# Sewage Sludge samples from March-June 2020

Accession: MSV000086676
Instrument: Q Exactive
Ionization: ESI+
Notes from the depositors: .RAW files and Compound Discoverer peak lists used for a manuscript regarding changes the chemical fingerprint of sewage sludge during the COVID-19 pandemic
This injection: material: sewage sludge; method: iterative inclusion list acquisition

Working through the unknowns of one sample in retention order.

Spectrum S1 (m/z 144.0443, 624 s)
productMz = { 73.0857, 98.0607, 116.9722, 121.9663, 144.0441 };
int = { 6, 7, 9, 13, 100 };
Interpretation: Reads as inorganic or metal-containing ion. This scan alone may not settle the call. Estimated probability 0.78.

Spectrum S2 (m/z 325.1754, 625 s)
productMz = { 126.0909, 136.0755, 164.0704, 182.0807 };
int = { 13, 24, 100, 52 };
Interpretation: Best ion formula, uncertain: C16H25N2O5+. This spectrum alone may not be enough to confirm it. Estimated probability 0.69.
Fragment ions: 126.0909 C7H12NO+ | 136.0755 C8H10NO+ | 164.0704 C9H10NO2+ | 182.0807 C9H12NO3+

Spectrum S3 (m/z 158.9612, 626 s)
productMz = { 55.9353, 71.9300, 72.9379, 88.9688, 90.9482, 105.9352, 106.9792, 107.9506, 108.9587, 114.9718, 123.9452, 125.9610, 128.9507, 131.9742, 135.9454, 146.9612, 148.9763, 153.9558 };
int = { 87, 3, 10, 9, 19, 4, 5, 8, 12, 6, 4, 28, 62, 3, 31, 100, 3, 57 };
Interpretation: Reads as inorganic or metal-containing ion. Estimated probability 0.80.

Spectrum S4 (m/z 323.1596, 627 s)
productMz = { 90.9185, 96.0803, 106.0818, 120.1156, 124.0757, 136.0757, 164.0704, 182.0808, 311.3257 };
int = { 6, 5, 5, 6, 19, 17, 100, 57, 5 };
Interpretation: Best ion formula, uncertain: C16H23N2O5+. Estimated probability 0.51.
Fragment ions: 96.0803 C6H10N+ | 124.0757 C7H10NO+ | 136.0757 C8H10NO+ | 164.0704 C9H10NO2+ | 182.0808 C9H12NO3+

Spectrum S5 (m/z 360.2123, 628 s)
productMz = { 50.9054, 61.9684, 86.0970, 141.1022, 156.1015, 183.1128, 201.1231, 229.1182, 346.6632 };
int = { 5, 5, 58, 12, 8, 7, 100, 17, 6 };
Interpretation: [M+H]+ of C16H29N3O6; a weak lead is Asp-Leu-Ile, CCC(C)C(NC(=O)C(CC(C)C)NC(=O)C(N)CC(=O)O)C(=O)O or something close to it. Estimated probability 0.51.
Chance of each structure for C16H29N3O6 [M+H]+: 11% Asp-Ile-Ile, CCC(C)C(NC(=O)C(NC(=O)C(N)CC(=O)O)C(C)CC)C(=O)O | 8% Asp-Leu-Ile, CCC(C)C(NC(=O)C(CC(C)C)NC(=O)C(N)CC(=O)O)C(=O)O | 7% Asp-Leu-Leu, CC(C)CC(NC(=O)C(CC(C)C)NC(=O)C(N)CC(=O)O)C(=O)O | 7% Asp-Ile-Leu, CCC(C)C(NC(=O)C(N)CC(=O)O)C(=O)NC(CC(C)C)C(=O)O | 67% not listed
Fragment ions: 86.0970 C5H12N+ | 141.1022 C7H13N2O+ | 156.1015 C8H14NO2+ | 183.1128 C9H15N2O2+ | 201.1231 C9H17N2O3+ | 229.1182 C10H17N2O4+

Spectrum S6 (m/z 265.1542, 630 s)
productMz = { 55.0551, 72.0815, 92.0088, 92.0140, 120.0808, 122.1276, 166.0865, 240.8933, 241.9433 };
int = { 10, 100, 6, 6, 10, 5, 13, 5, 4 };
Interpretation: Likely Valylphenylalanine, CC(C)C(N)C(=O)NC(Cc1ccccc1)C(=O)O or a close isomer (C14H20N2O3, [M+H]+). Estimated probability 0.76.
Chance of each structure for C14H20N2O3 [M+H]+: 76% Valylphenylalanine, CC(C)C(N)C(=O)NC(Cc1ccccc1)C(=O)O | 24% not listed
Fragment ions: 55.0551 C4H7+ | 72.0815 C4H10N+ | 120.0808 C8H10N+ | 166.0865 C9H12NO2+

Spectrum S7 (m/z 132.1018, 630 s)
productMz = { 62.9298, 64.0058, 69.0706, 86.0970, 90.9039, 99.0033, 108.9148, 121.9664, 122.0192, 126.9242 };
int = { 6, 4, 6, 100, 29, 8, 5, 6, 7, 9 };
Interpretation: [M+H]+ of C6H13NO2; a weak lead is Leucine, CC(C)CC(N)C(=O)O or something close to it. Estimated probability 0.57.
Chance of each structure for C6H13NO2 [M+H]+: 57% Leucine, CC(C)CC(N)C(=O)O | 10% Isoleucine, CCC(C)C(N)C(=O)O | 33% not listed
Fragment ions: 69.0706 C5H9+ | 86.0970 C5H12N+

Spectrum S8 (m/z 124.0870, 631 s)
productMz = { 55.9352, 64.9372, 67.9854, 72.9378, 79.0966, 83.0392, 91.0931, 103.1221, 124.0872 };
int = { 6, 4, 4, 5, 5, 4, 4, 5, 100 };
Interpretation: Best ion formula, uncertain: C6H10N3+. This scan alone may not settle the call.
